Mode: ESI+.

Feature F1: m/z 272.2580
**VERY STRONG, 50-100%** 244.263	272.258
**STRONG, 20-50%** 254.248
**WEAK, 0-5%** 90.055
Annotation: Ion C16H34NO2+, likely [M+H]+ of C16H33NO2; structure open. Retention 419 s.
Assigned peaks: 272.258 C16H34NO2+ precursor; 254.248 C16H32NO+; 244.263 C15H34NO+; 90.055 C3H8NO2+

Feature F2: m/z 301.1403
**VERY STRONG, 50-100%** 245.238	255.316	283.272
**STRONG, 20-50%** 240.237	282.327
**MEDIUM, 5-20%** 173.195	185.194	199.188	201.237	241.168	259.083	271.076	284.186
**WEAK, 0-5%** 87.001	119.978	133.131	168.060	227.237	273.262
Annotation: Best ion formula, uncertain: C16H22NaO4+. A better scan would help confirm this. Retention 424 s.

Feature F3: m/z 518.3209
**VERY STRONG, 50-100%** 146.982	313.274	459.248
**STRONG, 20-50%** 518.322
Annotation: Tentatively the lipid LPC 16:0 (C24H50NO7P, [M+Na]+). Retention 428 s.
Assigned peaks: 518.322 C24H50NNaO7P+ precursor; 459.248 C21H41NaO7P+; 313.274 C19H37O3+; 146.982 C2H5NaO4P+

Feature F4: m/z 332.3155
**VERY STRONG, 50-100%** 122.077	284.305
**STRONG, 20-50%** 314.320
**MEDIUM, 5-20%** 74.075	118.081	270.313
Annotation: Best ion formula, uncertain: C19H42NO3+. A better scan would help confirm this. Retention 430 s.

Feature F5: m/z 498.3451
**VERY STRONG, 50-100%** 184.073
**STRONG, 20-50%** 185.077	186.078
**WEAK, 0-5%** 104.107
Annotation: Best ion formula, uncertain: C24H51NO7P+. Likely class: Glycerophospholipids. The selected precursor is its M+2 isotope peak. Retention 430 s.

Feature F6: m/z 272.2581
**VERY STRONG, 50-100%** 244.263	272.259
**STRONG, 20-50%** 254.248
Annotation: Ion C16H34NO2+, likely [M+H]+ of C16H33NO2; structure open. Retention 437 s.
Assigned peaks: 272.259 C16H34NO2+ precursor; 254.248 C16H32NO+; 244.263 C15H34NO+

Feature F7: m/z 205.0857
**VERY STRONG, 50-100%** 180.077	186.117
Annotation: Best ion formula, uncertain: C12H13O3+. A better scan would help confirm this. Retention 437 s.

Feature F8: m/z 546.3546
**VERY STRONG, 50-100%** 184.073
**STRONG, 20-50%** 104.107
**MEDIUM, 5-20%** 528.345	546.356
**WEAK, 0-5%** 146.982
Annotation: Likely the lipid LPC 20:3 (C28H52NO7P, [M+H]+). Retention 438 s.
Assigned peaks: 546.356 C28H53NO7P+ precursor; 528.345 C28H51NO6P+; 184.073 C5H15NO4P+; 104.107 C5H14NO+

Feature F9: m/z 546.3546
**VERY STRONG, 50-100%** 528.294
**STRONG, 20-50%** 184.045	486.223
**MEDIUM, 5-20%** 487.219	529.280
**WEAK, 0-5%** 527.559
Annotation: Composition C28H53NO7P+; not identified further. A better scan would help confirm this. Much of the strong signal is not assigned to this ion. Retention 438 s.

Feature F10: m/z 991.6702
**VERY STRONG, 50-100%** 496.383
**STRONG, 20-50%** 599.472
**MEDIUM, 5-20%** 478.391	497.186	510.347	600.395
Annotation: Composition C48H101N2O14P2+; not identified further. A better scan would help confirm this. Retention 444 s.
Assigned peaks: 510.347 C25H54NO5P2+

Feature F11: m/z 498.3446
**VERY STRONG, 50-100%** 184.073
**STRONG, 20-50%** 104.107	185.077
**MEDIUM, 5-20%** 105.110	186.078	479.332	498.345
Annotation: Best ion formula, uncertain: C24H51NO7P+. Likely class: Glycerophospholipids. The selected precursor is its M+2 isotope peak. Retention 444 s.

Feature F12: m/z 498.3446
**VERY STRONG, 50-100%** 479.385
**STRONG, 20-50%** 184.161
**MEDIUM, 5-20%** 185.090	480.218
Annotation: Best ion formula, uncertain: C24H51NO7P+. The selected precursor is its M+2 isotope peak. Retention 445 s.

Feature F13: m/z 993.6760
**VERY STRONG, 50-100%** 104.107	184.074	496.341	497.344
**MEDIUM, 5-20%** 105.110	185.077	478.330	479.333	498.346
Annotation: Best ion formula, uncertain: C48H101N2O14P2+. The selected precursor is its M+2 isotope peak. Retention 447 s.

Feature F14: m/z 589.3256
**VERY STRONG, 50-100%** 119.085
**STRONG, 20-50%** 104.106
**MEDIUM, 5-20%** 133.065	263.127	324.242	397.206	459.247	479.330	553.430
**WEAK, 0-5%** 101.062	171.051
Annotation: Small ions: 119.085 C9H11+, 104.106 C5H14NO+. Possible markers: 104.106 (choline). No confident formula. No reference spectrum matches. Retention 451 s.

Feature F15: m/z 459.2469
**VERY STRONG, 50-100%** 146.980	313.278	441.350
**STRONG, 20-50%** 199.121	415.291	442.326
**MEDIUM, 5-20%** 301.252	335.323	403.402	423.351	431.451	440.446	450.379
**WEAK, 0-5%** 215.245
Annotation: Best ion formula, uncertain: C21H41NaO7P+. A better scan would help confirm this. Retention 454 s.

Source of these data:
Sample origin: Homo sapiens
Extract: modified Folch chloroform/methanol
Material: plasma
Method: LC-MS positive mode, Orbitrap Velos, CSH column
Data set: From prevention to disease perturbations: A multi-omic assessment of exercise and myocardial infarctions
